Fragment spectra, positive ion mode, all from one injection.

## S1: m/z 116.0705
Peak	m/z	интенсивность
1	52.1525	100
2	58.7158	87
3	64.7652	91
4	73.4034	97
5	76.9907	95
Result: Tentative composition C5H10NO2+. This scan alone may not settle the call. Much of the strong signal is not assigned to this ion. The spectrum may be mixed. tR 18.7 min. CE 30.

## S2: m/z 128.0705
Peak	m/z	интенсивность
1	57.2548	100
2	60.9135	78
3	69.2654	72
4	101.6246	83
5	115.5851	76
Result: Tentative composition C6H10NO2+. Another ion of the same compound would help confirm this. Much of the strong signal is not assigned to this ion. The spectrum may be mixed. tR 18.8 min. CE 30.

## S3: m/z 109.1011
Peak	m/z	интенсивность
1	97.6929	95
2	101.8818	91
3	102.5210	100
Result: Tentative composition C8H13+. May be an in-source fragment. Much of the strong signal is not assigned to this ion. The spectrum may be mixed. tR 18.8 min. CE 30.

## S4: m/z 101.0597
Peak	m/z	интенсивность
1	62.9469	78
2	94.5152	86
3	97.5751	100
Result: Tentative composition C5H9O2+. Another ion of the same compound would help confirm this. Much of the strong signal is not assigned to this ion. The spectrum may be mixed. tR 18.8 min. CE 30.

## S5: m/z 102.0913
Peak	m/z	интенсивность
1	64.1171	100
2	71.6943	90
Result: Tentative composition C5H12NO+. This scan alone may not settle the call. Much of the strong signal is not assigned to this ion. The spectrum may be mixed. tR 18.8 min. CE 30.

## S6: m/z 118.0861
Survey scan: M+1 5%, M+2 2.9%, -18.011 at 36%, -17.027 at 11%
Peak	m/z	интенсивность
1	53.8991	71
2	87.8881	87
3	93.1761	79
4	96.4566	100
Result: Tentative composition C5H12NO2+. This scan alone may not settle the call. Much of the strong signal is not assigned to this ion. tR 18.8 min. CE 30.

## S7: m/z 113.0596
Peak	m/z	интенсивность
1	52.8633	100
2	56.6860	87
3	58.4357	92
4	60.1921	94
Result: Tentative composition C6H9O2+. Another ion of the same compound would help confirm this. Much of the strong signal is not assigned to this ion. The spectrum may be mixed. tR 18.9 min. CE 30.

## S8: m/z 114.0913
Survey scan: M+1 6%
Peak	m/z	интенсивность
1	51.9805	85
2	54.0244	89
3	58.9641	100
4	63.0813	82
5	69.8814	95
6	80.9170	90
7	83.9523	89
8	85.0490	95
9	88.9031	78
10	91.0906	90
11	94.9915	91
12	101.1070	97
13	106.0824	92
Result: Tentative composition C6H12NO+. Much of the strong signal is not assigned to this ion. tR 18.9 min. CE 30.

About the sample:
Mass spectrometer: Thermo Scientific Q Exactive Plus
Repository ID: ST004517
